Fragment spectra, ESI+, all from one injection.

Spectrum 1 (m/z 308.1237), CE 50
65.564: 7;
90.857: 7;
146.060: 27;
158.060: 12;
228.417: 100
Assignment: Best ion formula, uncertain: C14H18N3O5+. This scan alone may not settle the call. Some main peaks are unassigned, so the spectrum may be mixed. Eluted at 10.1 min.

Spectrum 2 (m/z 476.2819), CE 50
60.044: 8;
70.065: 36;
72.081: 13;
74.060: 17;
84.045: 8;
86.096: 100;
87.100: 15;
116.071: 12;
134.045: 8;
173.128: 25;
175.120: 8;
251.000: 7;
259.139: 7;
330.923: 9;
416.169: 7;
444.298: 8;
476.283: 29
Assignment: Ion C19H38N7O7+, likely [M+H]+ of C19H37N7O7; structure open. Confidence 0.89. Eluted at 9.5 min.
Peaks: 476.283 = precursor; 259.139 = C10H19N4O4+; 173.128 = C8H17N2O2+; 134.045 = C4H8NO4+; 116.071 = C5H10NO2+; 86.096 = C5H12N+; 84.045 = C4H6NO+; 74.060 = C3H8NO+; 72.081 = C4H10N+; 70.065 = C4H8N+; 60.044 = C2H6NO+

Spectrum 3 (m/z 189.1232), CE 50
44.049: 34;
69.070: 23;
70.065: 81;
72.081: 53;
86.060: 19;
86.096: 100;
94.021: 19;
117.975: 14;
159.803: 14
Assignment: Ion C8H17N2O3+, likely [M+H]+ of C8H16N2O3; structure open. This scan alone may not settle the call. Confidence 0.93. Eluted at 10.2 min.
Peaks: 86.096 = C5H12N+; 86.060 = C4H8NO+; 72.081 = C4H10N+; 70.065 = C4H8N+; 69.070 = C5H9+; 44.049 = C2H6N+

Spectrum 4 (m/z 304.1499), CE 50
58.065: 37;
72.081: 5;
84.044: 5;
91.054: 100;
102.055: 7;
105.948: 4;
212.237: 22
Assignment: Ion C12H22N3O6+, likely [M+H]+ of C12H21N3O6; structure open. This scan alone may not settle the call. Confidence 0.92. Eluted at 10.1 min.
Peaks: 102.055 = C4H8NO2+; 91.054 = C7H7+; 84.044 = C4H6NO+; 72.081 = C4H10N+; 58.065 = C3H8N+

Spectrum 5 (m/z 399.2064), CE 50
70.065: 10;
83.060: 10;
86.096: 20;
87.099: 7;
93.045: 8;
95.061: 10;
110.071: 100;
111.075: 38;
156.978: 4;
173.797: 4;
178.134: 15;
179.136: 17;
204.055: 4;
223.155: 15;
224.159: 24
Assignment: Ion C17H28N5O6+, likely [M+H]+ of C17H27N5O6; structure open. The selected precursor is its M+1 isotope peak. Confidence 0.92. Eluted at 10.1 min.

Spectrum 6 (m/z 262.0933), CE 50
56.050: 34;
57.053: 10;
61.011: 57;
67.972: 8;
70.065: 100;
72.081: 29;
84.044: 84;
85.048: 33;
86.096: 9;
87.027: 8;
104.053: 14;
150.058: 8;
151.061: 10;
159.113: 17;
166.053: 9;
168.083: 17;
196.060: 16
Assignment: Tentatively PyroGlu-Met, CSCCC(NC(=O)C1CCC(=O)N1)C(=O)O or a related isomer (C10H16N2O4S, [M+H]+). The selected precursor is its M+1 isotope peak. Confidence 0.57. Eluted at 9.6 min.

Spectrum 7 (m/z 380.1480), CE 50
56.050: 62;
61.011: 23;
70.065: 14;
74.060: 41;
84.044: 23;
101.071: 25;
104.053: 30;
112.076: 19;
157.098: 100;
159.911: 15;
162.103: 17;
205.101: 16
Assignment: Tentatively Thr-Met-Glu, CSCCC(NC(=O)C(N)C(C)O)C(=O)NC(CCC(=O)O)C(=O)O or a related isomer (C14H25N3O7S, [M+H]+). Confidence 0.61. Eluted at 9.7 min.
Peaks: 205.101 = C8H17N2O2S+; 162.103 = C9H12N3+; 157.098 = C7H13N2O2+; 112.076 = C6H10NO+; 104.053 = C4H10NS+; 101.071 = C4H9N2O+; 84.044 = C4H6NO+; 74.060 = C3H8NO+; 70.065 = C4H8N+; 61.011 = C2H5S+; 56.050 = C3H6N+
Structure candidates for C14H25N3O7S [M+H]+, most likely first: Thr-Met-Glu, CSCCC(NC(=O)C(N)C(C)O)C(=O)NC(CCC(=O)O)C(=O)O: 61%; something else: 39%

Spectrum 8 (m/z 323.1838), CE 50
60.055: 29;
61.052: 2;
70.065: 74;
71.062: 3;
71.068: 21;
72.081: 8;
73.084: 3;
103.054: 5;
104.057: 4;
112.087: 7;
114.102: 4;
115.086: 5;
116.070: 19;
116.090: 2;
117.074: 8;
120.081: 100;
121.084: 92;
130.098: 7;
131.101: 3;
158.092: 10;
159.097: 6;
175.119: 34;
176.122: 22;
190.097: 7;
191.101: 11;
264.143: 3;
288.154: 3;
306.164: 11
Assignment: Low-mass fragments fit 158.092 C6H12N3O2+, 130.098 C5H12N3O+, 120.081 C8H10N+, 116.070 C5H10NO2+, 115.086 C5H11N2O+, 112.087 C5H10N3+, 72.081 C4H10N+, 70.065 C4H8N+. The spectrum may be mixed. Eluted at 10.4 min.

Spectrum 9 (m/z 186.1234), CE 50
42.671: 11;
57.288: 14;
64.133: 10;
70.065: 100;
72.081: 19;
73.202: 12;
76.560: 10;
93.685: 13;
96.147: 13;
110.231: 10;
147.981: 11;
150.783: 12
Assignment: Ion C8H16N3O2+, likely [M+H]+ of C8H15N3O2; structure open. Confidence 0.94. Eluted at 10.1 min.
Peaks: 72.081 = C4H10N+; 70.065 = C4H8N+

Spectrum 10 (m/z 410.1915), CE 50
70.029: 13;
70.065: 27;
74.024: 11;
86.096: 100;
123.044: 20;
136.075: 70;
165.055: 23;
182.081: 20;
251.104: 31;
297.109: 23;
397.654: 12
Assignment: Tentatively Ile-Asp-Tyr, CCC(C)C(N)C(=O)NC(CC(=O)O)C(=O)NC(Cc1ccc(O)cc1)C(=O)O or a related isomer (C19H27N3O7, [M+H]+). Confidence 0.52. Eluted at 9.9 min.
Peaks: 182.081 = C9H12NO3+; 165.055 = C9H9O3+; 136.075 = C8H10NO+; 123.044 = C7H7O2+; 86.096 = C5H12N+; 74.024 = C2H4NO2+; 70.065 = C4H8N+; 70.029 = C3H4NO+
Structure candidates for C19H27N3O7 [M+H]+, most likely first: Ile-Asp-Tyr, CCC(C)C(N)C(=O)NC(CC(=O)O)C(=O)NC(Cc1ccc(O)cc1)C(=O)O: 10%; Leu-Asp-Tyr, CC(C)CC(N)C(=O)NC(CC(=O)O)C(=O)NC(Cc1ccc(O)cc1)C(=O)O: 7%; something else: 83%

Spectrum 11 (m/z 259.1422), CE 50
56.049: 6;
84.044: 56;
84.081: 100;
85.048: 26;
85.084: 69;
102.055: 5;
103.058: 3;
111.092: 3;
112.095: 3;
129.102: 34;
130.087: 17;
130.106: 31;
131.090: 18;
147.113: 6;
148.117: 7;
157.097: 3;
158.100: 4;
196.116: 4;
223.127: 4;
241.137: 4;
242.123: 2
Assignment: Low-mass fragments fit 129.102 C6H13N2O+, 102.055 C4H8NO2+, 84.081 C5H10N+, 84.044 C4H6NO+, 56.049 C3H6N+. The spectrum may be mixed. Eluted at 10.4 min.

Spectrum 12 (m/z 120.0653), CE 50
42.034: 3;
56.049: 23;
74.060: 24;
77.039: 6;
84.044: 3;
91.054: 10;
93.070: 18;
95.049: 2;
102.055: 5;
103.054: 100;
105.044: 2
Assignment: Ion formula C4H10NO3+; adduct and structure open. Eluted at 10.2 min.

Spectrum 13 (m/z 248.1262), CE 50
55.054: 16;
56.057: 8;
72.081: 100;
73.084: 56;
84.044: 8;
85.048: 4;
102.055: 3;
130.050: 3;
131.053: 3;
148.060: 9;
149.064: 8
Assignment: Low-mass fragments fit 84.044 C4H6NO+, 72.081 C4H10N+, 55.054 C4H7+. The spectrum may be mixed. Eluted at 10.0 min.

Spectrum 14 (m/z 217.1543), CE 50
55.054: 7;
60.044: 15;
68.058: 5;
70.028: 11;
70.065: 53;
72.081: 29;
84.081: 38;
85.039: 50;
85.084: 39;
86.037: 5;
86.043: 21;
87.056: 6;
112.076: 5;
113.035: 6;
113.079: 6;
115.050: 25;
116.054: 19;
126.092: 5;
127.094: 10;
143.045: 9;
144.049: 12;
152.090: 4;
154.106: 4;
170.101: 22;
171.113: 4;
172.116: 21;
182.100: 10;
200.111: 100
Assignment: Ion formula C10H21N2O3+; adduct and structure open. This scan alone may not settle the call. Some main peaks are unassigned, so the spectrum may be mixed. The spectrum may be mixed. Eluted at 9.4 min.

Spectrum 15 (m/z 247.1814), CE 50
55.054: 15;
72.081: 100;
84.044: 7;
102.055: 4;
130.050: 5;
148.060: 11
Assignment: Low-mass fragments fit 84.044 C4H6NO+, 72.081 C4H10N+, 55.054 C4H7+. The spectrum may be mixed. Eluted at 10.1 min.

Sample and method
Sample origin: Escherichia coli
Acquired on: Thermo Orbitrap Exploris 240
Strain: clinical isolate
Dose: 4x MIC
Material: culture supernatant
Time: 2 h
Sample: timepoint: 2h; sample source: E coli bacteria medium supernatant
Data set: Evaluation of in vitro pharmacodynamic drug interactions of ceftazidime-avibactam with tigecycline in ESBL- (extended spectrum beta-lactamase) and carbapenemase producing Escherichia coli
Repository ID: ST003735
